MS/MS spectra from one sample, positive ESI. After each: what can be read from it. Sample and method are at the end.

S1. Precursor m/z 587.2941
74.0235 5 C2H4NO2+
86.0975 6 C5H12N+
120.0802 5 C8H10N+
139.0755 6 C8H11O2+
166.0843 6 C9H12NO2+
169.0997 6 C13H13+
180.1010 8 C10H14NO2+
206.0808 6 C11H12NO3+
343.1667 100
344.1708 12
353.4363 6
435.0778 6
462.2125 6 C30H28N3O2+ (C3H11NO4 lost)
463.2022 6 C30H27N2O3+ (C3H12N2O3 lost)
464.2146 9
467.2443 14
511.1860 8
528.4617 6
530.1807 7
543.1814 6
558.0051 6
ID: Ion C33H39N4O6+, likely [M+H]+ of C33H38N4O6; structure open. A better scan would help confirm this. Elutes at 4.4 min.
Candidates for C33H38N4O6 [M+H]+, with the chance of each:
  C=CC1=C(C)C(Cc2[nH]c(C=c3[nH]c(=CC4=NC(=O)C(C)C4=CC)c(C)c3CCC(=O)O)c(CCC(=O)O)c2C)NC1=O 0.26
  something else 0.74

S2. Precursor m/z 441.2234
107.0488 10 C7H7O+
127.0611 6
160.1118 7 C11H14N+
161.1187 4
181.0627 5 C13H9O+
187.0989 33
188.1017 6
188.1432 12 C13H18N+
189.1470 3
190.0837 5 C11H12NO2+
204.1029 10 C12H14NO2+
205.1107 24
206.1143 4
208.0751 37 C14H10NO+
209.0799 6
218.1180 24 C13H16NO2+
219.1208 3
236.1058 3 C16H14NO+
265.1313 8 C17H17N2O+ (C11H12O2 lost)
395.2116 7 C27H27N2O+ (CH2O2 lost)
423.2075 4 C28H27N2O2+ (H2O lost)
441.2176 100 C28H29N2O3+ precursor
ID: Ion C28H29N2O3+, likely [M+H]+ of C28H28N2O3; structure open. Elutes at 4.3 min.

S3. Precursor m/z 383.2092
81.0715 6
107.0852 7 C8H11+
161.1318 5 C12H17+
175.1464 5
207.0608 7 C9H12NaO4+ (C9H20O3 lost)
239.1801 7
255.2086 9
267.1219 5 C12H20NaO5+ (C6H12O2 lost)
271.0829 4
281.1363 13
327.1391 28 C14H24NaO7+ (C4H8 lost)
328.1387 7
383.2055 100 C18H32NaO7+ precursor
ID: [M+Na]+ of C18H32O7, probably Tributyl citrate, CCCCOC(=O)CC(O)(CC(=O)OCCCC)C(=O)OCCCC. Likely class: Carboxylic acids and derivatives. A better scan would help confirm this. Elutes at 7.0 min.
Candidates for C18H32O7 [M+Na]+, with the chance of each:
  Tributyl citrate, CCCCOC(=O)CC(O)(CC(=O)OCCCC)C(=O)OCCCC 0.81
  tris(2-methylpropyl) 2-hydroxypropane-1,2,3-tricarboxylate, CC(C)COC(=O)CC(O)(CC(=O)OCC(C)C)C(=O)OCC(C)C 0.06
  something else 0.13

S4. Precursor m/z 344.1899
58.0642 9 C3H8N+
115.0530 16 C9H7+
119.0489 8 C8H7O+
137.0595 100 C8H9O2+
138.0612 16
143.0484 70 C10H7O+
151.0744 29 C9H11O2+ (C11H15NO2 lost)
175.0755 45 C11H11O2+ (C9H15NO2 lost)
177.0808 5
179.0869 10
192.1008 18 C11H14NO2+ (C9H12O2 lost)
193.1097 7
194.1207 7
207.0795 10
235.0751 7
239.1068 7 C16H15O2+ (C4H11NO2 lost)
267.0985 8 C17H15O3+ (C3H11NO lost)
268.1079 5
269.1171 10 C17H17O3+ (C3H9NO lost)
284.1089 5
299.1285 15 C18H19O4+ (C2H7N lost)
344.1857 47 C20H26NO4+ precursor
ID: Likely Tembetarine, COc1ccc(CC2c3cc(O)c(OC)cc3CC[N+]2(C)C)cc1O or a close isomer (C20H26NO4, [M]+). Elutes at 2.8 min.
Candidates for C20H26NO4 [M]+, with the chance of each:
  COc1cc(CC2c3cc(O)c(OC)cc3CC[N+]2(C)C)ccc1O 0.06
  Tembetarine, COc1ccc(CC2c3cc(O)c(OC)cc3CC[N+]2(C)C)cc1O 0.05
  COc1ccc(CC2c3cc(OC)c(O)cc3CC[N+]2(C)C)cc1O 0.04
  something else 0.85

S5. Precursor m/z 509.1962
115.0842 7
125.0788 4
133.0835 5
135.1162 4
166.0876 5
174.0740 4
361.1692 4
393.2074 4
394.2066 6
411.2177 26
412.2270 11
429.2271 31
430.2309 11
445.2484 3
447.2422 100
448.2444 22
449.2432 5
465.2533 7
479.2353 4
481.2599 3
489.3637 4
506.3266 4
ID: Ion formula probably C24H38KO7S+. This ion alone may not settle the call. Some main peaks are unassigned, so the spectrum may be mixed. Elutes at 4.7 min.

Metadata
Source: Homo sapiens
MS platform: maXis
Study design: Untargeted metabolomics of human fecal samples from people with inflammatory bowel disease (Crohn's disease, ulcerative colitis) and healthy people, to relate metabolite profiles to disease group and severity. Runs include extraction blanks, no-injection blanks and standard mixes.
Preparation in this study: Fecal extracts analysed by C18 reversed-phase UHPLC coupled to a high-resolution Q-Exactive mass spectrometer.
Material: feces
Clinical group: Crohn's disease
Data set: IBD Severity Part 2 Human Samples
Keywords: Human, IBD, Fecal, Serum
Repository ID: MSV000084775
